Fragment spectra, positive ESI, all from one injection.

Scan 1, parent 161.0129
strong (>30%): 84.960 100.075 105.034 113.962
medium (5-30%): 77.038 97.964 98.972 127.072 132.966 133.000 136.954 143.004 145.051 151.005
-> Reads as inorganic or metal-containing ion. A better scan would help confirm this. Confidence 0.78. Elutes at 2.0 min.

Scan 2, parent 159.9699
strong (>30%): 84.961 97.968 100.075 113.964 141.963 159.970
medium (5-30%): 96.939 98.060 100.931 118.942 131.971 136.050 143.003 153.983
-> Reads as inorganic or metal-containing ion. Confidence 0.65. Elutes at 2.0 min.

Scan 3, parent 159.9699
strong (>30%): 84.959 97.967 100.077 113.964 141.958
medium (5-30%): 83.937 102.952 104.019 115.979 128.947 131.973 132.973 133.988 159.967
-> Reads as inorganic or metal-containing ion. Confidence 0.65. Elutes at 2.0 min.

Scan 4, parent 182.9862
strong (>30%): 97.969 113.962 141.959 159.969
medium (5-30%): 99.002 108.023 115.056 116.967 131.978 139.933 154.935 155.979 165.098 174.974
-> Reads as inorganic or metal-containing ion. Confidence 0.80. Elutes at 2.0 min.

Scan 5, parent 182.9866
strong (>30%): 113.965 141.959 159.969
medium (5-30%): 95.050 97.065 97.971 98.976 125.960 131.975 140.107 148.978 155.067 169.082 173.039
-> Reads as inorganic or metal-containing ion. A better scan would help confirm this. Confidence 0.78. Elutes at 2.0 min.

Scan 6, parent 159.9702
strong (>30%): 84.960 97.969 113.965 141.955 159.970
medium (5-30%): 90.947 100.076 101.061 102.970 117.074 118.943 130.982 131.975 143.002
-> Reads as inorganic or metal-containing ion. Confidence 0.65. Elutes at 2.1 min.

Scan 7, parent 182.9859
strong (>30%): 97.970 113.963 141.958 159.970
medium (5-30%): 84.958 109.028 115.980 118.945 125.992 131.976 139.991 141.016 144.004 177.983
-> Reads as inorganic or metal-containing ion. Confidence 0.80. Elutes at 2.1 min.

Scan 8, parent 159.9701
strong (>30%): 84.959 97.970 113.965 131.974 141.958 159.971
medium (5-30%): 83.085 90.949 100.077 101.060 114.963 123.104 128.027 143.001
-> Tentative composition C4H2NO4S+. Elutes at 2.1 min.

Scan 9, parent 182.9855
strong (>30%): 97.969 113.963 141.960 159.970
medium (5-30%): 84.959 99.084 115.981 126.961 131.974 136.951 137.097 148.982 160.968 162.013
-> Reads as inorganic or metal-containing ion. Confidence 0.80. Elutes at 2.1 min.

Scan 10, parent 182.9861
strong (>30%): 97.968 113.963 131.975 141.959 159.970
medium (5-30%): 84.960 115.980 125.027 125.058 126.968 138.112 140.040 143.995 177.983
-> Reads as inorganic or metal-containing ion. Confidence 0.80. Elutes at 2.1 min.

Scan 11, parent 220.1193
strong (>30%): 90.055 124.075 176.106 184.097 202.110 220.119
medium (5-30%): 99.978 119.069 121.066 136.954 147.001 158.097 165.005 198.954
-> Tentatively pantothenic acid, CC(C)(CO)C(O)C(=O)NCCC(=O)O (C9H17NO5, [M+H]+). Much of the strong signal is not assigned to this ion. Elutes at 2.1 min.

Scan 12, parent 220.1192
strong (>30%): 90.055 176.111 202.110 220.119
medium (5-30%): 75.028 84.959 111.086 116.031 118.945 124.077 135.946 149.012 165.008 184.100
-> Tentatively pantothenic acid, CC(C)(CO)C(O)C(=O)NCCC(=O)O (C9H17NO5, [M+H]+). Elutes at 2.1 min.

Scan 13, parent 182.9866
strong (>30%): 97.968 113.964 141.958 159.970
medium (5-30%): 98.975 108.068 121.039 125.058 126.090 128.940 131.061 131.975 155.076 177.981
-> Reads as inorganic or metal-containing ion. Confidence 0.80. Elutes at 2.1 min.

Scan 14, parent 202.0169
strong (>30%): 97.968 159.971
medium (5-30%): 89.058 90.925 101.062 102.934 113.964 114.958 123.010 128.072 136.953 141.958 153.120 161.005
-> Neutral losses: C3H6 to 159.971. Elutes at 2.1 min.

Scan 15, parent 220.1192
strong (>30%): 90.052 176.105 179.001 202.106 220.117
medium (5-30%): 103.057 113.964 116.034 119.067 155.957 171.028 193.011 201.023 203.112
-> By mass alone: 116.034 C4H6NO3+. Elutes at 2.1 min.

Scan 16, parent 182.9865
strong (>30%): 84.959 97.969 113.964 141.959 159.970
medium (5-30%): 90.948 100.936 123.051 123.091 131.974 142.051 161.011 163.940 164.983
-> Reads as inorganic or metal-containing ion. Confidence 0.65. Elutes at 2.1 min.

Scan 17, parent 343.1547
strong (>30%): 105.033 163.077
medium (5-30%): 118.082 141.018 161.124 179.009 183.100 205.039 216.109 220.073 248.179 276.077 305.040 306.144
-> The ion is C20H23O5+. Elutes at 2.2 min.

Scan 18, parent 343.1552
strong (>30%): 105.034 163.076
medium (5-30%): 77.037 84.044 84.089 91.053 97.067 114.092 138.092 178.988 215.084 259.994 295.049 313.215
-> [M+H]+ of C20H22O5; probably Di(propylene glycol) dibenzoate, CC(COCC(C)OC(=O)c1ccccc1)OC(=O)c1ccccc1 or a near isomer. Likely class: Benzene and substituted derivatives. Confidence 0.75. Elutes at 2.2 min.
Structure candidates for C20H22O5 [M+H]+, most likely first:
- 43% Di(propylene glycol) dibenzoate, CC(COCC(C)OC(=O)c1ccccc1)OC(=O)c1ccccc1
- 7% 3-(3-benzoyloxypropoxy)propyl benzoate, O=C(OCCCOCCCOC(=O)c1ccccc1)c1ccccc1
- 7% 2-(2-benzoyloxypropoxy)propyl benzoate, CC(COC(=O)c1ccccc1)OCC(C)OC(=O)c1ccccc1
- 4% 3-(2-benzoyloxypropoxy)propyl benzoate, CC(COCCCOC(=O)c1ccccc1)OC(=O)c1ccccc1
- 39% none of these
Assigned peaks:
- 163.076 C10H11O2+
- 105.034 C7H5O+

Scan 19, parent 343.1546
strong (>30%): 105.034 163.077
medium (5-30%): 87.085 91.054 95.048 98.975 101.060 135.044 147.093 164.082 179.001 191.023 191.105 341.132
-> Tentatively Di(propylene glycol) dibenzoate, CC(COCC(C)OC(=O)c1ccccc1)OC(=O)c1ccccc1 (C20H22O5, [M+H]+). Likely class: Benzene and substituted derivatives. Confidence 0.52. Elutes at 2.2 min.
Structure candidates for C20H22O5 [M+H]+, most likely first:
- 52% Di(propylene glycol) dibenzoate, CC(COCC(C)OC(=O)c1ccccc1)OC(=O)c1ccccc1
- 7% 3-(3-benzoyloxypropoxy)propyl benzoate, O=C(OCCCOCCCOC(=O)c1ccccc1)c1ccccc1
- 5% 2-(2-benzoyloxypropoxy)propyl benzoate, CC(COC(=O)c1ccccc1)OCC(C)OC(=O)c1ccccc1
- 36% none of these
Assigned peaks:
- 163.077 C10H11O2+
- 135.044 C8H7O2+
- 105.034 C7H5O+
- 101.060 C5H9O2+
- 91.054 C7H7+

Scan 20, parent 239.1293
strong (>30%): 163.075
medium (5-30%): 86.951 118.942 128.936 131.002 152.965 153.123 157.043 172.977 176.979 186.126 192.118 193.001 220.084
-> The ion is C13H19O4+. A better scan would help confirm this. Much of the strong signal is not assigned to this ion. Elutes at 2.2 min.

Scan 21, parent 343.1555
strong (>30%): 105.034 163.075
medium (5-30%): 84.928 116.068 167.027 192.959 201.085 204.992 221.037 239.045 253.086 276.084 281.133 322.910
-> [M+H]+ of C20H22O5; probably Di(propylene glycol) dibenzoate, CC(COCC(C)OC(=O)c1ccccc1)OC(=O)c1ccccc1 or a near isomer. Likely class: Benzene and substituted derivatives. Confidence 0.75. Elutes at 2.3 min.
Structure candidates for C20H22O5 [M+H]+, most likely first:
- 43% Di(propylene glycol) dibenzoate, CC(COCC(C)OC(=O)c1ccccc1)OC(=O)c1ccccc1
- 10% 3-(2-benzoyloxypropoxy)propyl benzoate, CC(COCCCOC(=O)c1ccccc1)OC(=O)c1ccccc1
- 8% 2-(2-benzoyloxypropoxy)propyl benzoate, CC(COC(=O)c1ccccc1)OCC(C)OC(=O)c1ccccc1
- 39% none of these
Assigned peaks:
- 253.086 C16H13O3+ (C4H10O2 lost)
- 105.034 C7H5O+

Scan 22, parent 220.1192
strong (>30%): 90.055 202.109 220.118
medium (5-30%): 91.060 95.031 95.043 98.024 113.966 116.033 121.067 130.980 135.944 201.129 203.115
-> Tentatively pantothenic acid, CC(C)(CO)C(O)C(=O)NCCC(=O)O (C9H17NO5, [M+H]+). Elutes at 2.3 min.

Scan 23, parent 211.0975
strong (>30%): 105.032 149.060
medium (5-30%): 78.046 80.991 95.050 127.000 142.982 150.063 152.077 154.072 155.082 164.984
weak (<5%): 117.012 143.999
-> Likely 2-(2-Hydroxyethoxy)ethyl benzoate, O=C(OCCOCCO)c1ccccc1 (C11H14O4, [M+H]+). Likely class: Benzene and substituted derivatives. A better scan would help confirm this. Confidence 0.77. Elutes at 2.4 min.
Structure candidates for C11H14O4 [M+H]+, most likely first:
- 77% 2-(2-Hydroxyethoxy)ethyl benzoate, O=C(OCCOCCO)c1ccccc1
- 23% none of these
Assigned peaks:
- 149.060 C9H9O2+ (*CCOC(=O)c1ccccc1)
- 95.050 C6H7O+

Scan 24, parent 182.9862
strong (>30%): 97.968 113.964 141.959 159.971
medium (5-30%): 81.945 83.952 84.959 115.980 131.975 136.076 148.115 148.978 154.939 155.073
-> Reads as inorganic or metal-containing ion. Confidence 0.80. Elutes at 2.4 min.

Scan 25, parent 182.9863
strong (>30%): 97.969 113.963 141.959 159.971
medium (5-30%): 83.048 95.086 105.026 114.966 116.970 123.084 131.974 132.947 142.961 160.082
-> Reads as inorganic or metal-containing ion. Confidence 0.80. Elutes at 2.4 min.

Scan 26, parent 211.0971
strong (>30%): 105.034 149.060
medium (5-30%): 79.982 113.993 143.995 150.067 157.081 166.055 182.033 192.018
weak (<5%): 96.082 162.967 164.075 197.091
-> Likely 2-(2-Hydroxyethoxy)ethyl benzoate, O=C(OCCOCCO)c1ccccc1 (C11H14O4, [M+H]+). Likely class: Benzene and substituted derivatives. A better scan would help confirm this. Confidence 0.77. Elutes at 2.4 min.
Structure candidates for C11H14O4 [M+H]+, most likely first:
- 77% 2-(2-Hydroxyethoxy)ethyl benzoate, O=C(OCCOCCO)c1ccccc1
- 23% none of these
Assigned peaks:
- 149.060 C9H9O2+ (*CCOC(=O)c1ccccc1)
- 105.034 C7H5O+ benzoyl

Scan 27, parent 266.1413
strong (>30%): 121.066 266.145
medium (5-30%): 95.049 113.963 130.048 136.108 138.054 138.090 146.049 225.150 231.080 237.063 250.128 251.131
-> Tentative composition C14H20NO4+. A better scan would help confirm this. Much of the strong signal is not assigned to this ion. Elutes at 2.4 min.

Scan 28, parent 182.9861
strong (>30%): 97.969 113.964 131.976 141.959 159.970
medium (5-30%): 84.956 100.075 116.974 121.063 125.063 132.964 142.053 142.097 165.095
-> Reads as inorganic or metal-containing ion. Confidence 0.80. Elutes at 2.4 min.

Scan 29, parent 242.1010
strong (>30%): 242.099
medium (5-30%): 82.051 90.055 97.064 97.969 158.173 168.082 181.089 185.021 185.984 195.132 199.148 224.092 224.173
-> The ion is C9H17NNaO5+. Another ion of the same compound would help confirm this. Elutes at 2.4 min.

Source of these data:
Sample origin: Homo sapiens
Instrument: maXis
Material: stool
Extract: 90% ethanol
Clinical group: rotavirus vaccine responder
Treatment: antibiotic use: <6 months
Cesarean delivery: No
Study: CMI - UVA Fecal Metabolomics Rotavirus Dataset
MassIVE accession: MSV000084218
